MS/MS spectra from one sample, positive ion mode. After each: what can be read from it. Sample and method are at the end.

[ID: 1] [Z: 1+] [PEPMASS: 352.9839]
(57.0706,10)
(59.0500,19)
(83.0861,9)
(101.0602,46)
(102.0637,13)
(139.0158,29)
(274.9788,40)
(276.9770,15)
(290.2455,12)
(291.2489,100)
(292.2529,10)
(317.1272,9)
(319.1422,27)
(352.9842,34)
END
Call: Small ions: 101.0602 C5H9O2+, 83.0861 C6H11+. Retention time: 50.2 min.

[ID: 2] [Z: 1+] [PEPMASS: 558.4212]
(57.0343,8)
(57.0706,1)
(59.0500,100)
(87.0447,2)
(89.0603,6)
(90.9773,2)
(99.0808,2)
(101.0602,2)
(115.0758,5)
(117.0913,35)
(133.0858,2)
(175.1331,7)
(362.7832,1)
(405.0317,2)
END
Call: [M+NH4]+ of C27H56O10; best candidate, uncertain: PPG (9), CC(O)COC(C)COC(C)COC(C)COC(C)COC(C)COC(C)COC(C)COC(C)CO. Likely class: Organooxygen compounds. Retention time: 50.1 min.
Chance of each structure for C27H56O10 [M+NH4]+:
PPG (9), CC(O)COC(C)COC(C)COC(C)COC(C)COC(C)COC(C)COC(C)COC(C)CO, p=58%
none of these, p=42%
Fragment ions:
175.1331 = C9H19O3+
117.0913 = C6H13O2+
115.0758 = C6H11O2+
89.0603 = C4H9O2+
59.0500 = C3H7O+
57.0343 = C3H5O+

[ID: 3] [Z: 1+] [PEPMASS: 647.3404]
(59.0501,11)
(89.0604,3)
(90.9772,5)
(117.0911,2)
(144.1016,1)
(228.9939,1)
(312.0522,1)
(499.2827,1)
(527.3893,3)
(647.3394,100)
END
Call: Small ions: 117.0911 C6H13O2+, 89.0604 C4H9O2+. Often a marker: 89.0604 (polyethylene glycol unit); isomers are possible. Retention time: 50.1 min.

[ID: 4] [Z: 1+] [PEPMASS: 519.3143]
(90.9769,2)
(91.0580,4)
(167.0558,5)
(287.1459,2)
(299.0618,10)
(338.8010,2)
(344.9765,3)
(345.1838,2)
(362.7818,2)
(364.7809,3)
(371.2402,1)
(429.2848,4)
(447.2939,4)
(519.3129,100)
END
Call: Likely siloxane background ion. Retention time: 50.1 min.

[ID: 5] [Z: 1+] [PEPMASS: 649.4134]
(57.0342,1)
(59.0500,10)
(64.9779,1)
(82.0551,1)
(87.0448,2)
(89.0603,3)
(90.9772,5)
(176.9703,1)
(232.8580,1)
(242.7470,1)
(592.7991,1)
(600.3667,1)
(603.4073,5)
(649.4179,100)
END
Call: Small ions: 89.0603 C4H9O2+, 87.0448 C4H7O2+. Often a marker: 89.0603 (polyethylene glycol unit); isomers are possible. Retention time: 50.2 min.

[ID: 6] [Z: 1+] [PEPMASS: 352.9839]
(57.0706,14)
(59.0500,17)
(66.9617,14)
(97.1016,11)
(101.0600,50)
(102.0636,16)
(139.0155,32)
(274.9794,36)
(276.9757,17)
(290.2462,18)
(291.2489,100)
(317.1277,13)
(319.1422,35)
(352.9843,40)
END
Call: Small ions: 101.0600 C5H9O2+, 97.1016 C7H13+. Retention time: 50.3 min.

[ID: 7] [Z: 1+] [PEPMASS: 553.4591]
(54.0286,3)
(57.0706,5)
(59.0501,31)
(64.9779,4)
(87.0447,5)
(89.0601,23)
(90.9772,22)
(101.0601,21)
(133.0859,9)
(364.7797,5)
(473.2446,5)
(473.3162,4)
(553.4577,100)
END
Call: Small ions: 133.0859 C6H13O3+, 101.0601 C5H9O2+, 89.0601 C4H9O2+, 87.0447 C4H7O2+. Often a marker: 133.0859 (polyethylene glycol unit), 89.0601 (polyethylene glycol unit); isomers are possible. Retention time: 50.1 min.

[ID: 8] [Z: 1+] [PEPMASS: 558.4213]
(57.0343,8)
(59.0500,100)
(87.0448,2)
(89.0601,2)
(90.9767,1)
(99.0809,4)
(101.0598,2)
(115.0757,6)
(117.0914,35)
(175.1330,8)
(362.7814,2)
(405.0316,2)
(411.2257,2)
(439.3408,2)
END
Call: [M+NH4]+ of C27H56O10; best candidate, uncertain: PPG (9), CC(O)COC(C)COC(C)COC(C)COC(C)COC(C)COC(C)COC(C)COC(C)CO. Likely class: Organooxygen compounds. Retention time: 50.0 min.
Chance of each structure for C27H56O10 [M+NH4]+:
PPG (9), CC(O)COC(C)COC(C)COC(C)COC(C)COC(C)COC(C)COC(C)COC(C)CO, p=58%
none of these, p=42%
Fragment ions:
175.1330 = C9H19O3+
117.0914 = C6H13O2+
115.0757 = C6H11O2+
99.0809 = C6H11O+
59.0500 = C3H7O+
57.0343 = C3H5O+

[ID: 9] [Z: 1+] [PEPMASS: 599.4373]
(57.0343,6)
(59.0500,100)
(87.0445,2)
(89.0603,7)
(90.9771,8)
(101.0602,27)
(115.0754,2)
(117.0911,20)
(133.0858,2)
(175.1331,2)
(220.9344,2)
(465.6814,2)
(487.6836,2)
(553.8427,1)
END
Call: [M+H]+ of C30H62O11; a weak lead is CC(O)COC(C)COC(C)COC(C)COC(C)COCC(C)OCC(C)OCC(C)OCC(C)OCC(C)O or something close to it. Likely class: Organooxygen compounds. Retention time: 50.2 min.
Chance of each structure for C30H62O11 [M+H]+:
PPG (10), CC(O)COC(C)COC(C)COC(C)COC(C)COC(C)COC(C)COC(C)COC(C)COC(C)CO, p=30%
CC(O)COC(C)COC(C)COC(C)COC(C)COCC(C)OCC(C)OCC(C)OCC(C)OCC(C)O, p=13%
none of these, p=57%
Fragment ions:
117.0911 = C6H13O2+
101.0602 = C5H9O2+
89.0603 = C4H9O2+
59.0500 = C3H7O+
57.0343 = C3H5O+

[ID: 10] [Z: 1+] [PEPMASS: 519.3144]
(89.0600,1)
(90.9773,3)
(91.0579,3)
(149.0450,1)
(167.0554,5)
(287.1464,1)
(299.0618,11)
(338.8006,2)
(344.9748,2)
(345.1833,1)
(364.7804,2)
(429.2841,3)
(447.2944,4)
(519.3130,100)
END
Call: Likely siloxane background ion. Retention time: 50.3 min.

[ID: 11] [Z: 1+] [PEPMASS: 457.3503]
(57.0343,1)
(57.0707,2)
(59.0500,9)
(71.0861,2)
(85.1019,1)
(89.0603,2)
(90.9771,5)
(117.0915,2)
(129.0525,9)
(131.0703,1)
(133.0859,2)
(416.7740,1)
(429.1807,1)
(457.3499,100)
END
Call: Small ions: 133.0859 C6H13O3+, 131.0703 C6H11O3+, 117.0915 C6H13O2+, 89.0603 C4H9O2+, 85.1019 C6H13+, 71.0861 C5H11+. Often a marker: 133.0859 (polyethylene glycol unit), 89.0603 (polyethylene glycol unit); isomers are possible. Retention time: 50.1 min.

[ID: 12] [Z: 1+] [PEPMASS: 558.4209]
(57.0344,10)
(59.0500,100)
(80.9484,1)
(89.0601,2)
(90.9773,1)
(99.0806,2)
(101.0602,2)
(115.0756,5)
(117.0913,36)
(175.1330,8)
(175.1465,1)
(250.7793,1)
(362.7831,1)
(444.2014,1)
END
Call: [M+NH4]+ of C27H56O10; best candidate, uncertain: PPG (9), CC(O)COC(C)COC(C)COC(C)COC(C)COC(C)COC(C)COC(C)COC(C)CO. Likely class: Organooxygen compounds. Retention time: 50.2 min.
Chance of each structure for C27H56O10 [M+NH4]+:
PPG (9), CC(O)COC(C)COC(C)COC(C)COC(C)COC(C)COC(C)COC(C)COC(C)CO, p=59%
none of these, p=41%
Fragment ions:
175.1330 = C9H19O3+
117.0913 = C6H13O2+
115.0756 = C6H11O2+
59.0500 = C3H7O+
57.0344 = C3H5O+

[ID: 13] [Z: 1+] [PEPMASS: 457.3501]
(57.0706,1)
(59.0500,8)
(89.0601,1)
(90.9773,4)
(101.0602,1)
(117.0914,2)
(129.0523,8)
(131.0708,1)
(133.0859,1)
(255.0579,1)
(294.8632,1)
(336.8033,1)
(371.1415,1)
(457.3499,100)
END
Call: Small ions: 133.0859 C6H13O3+, 131.0708 C6H11O3+, 117.0914 C6H13O2+, 101.0602 C5H9O2+, 89.0601 C4H9O2+. Retention time: 50.2 min.

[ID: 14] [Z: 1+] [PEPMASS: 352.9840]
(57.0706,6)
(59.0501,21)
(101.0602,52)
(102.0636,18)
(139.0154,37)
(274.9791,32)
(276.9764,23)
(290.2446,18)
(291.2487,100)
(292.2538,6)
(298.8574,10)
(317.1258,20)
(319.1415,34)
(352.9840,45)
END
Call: Small ions: 101.0602 C5H9O2+. Retention time: 50.1 min.

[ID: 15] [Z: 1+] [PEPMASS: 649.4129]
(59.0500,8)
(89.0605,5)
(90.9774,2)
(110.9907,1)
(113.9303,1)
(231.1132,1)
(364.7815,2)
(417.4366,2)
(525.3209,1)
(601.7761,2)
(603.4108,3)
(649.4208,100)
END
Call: Precursor loses CH2O2 to 603.4108. Small ions: 89.0605 C4H9O2+. Often a marker: 89.0605 (polyethylene glycol unit); isomers are possible. Retention time: 50.1 min.

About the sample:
Organism or sample type: Bathymodiolus gladius
Acquired on: Q Exactive
Preparation in this study: Gill tissue extracted for lipids and secondary metabolites; LC-MS/MS on a Q Exactive.
Sample metadata: material: gill tissue
Dataset: Bathymodiolus comp
